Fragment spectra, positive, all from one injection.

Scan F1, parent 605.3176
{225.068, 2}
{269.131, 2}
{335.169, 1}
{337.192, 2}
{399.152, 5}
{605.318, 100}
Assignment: Ion C33H51O6P2+, likely [M+H]+ of C33H50O6P2; structure open. This scan alone may not settle the call. Eluted at 4.7 min.
Peak assignments: 605.318 precursor; 337.192 C19H30O3P+; 225.068 C11H14O3P+
Possible structures for C33H50O6P2 [M+H]+ (probability): Bis (2,4-di-tert-butylphenyl) pentaerythritol diphosphite, CC(C)(C)c1ccc(OP2OCC3(CO2)COP(Oc2ccc(C(C)(C)C)cc2C(C)(C)C)OC3)c(C(C)(C)C)c1, p=30%; CC(C)Cc1ccc(OP2OCC3(CO2)COP(Oc2ccc(C(C)(C)C)cc2C(C)(C)C)OC3)c(C(C)(C)C)c1, p=3%; none of these, p=67%

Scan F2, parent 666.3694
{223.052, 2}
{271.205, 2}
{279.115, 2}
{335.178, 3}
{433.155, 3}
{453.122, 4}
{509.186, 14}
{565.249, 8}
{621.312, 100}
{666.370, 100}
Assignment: Mass differences fit C2H7N to 621.312. Tentative formulas, best first: C31H56NO14+ (95% of fragment height). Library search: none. Eluted at 4.7 min.

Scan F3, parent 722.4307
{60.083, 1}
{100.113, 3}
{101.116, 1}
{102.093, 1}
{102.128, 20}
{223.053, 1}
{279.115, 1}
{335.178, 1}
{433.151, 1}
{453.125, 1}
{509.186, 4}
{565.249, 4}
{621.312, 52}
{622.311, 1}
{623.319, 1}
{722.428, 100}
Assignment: Low-mass fragments fit 102.128 C6H16N+. Tentative formulas, best first: C35H64NO14+ (90% of fragment height). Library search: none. Eluted at 4.7 min.

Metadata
Preparation in this study: Serum lipid extraction.
Method: LC-QTOF positive mode
Run type: pooled QC
Project: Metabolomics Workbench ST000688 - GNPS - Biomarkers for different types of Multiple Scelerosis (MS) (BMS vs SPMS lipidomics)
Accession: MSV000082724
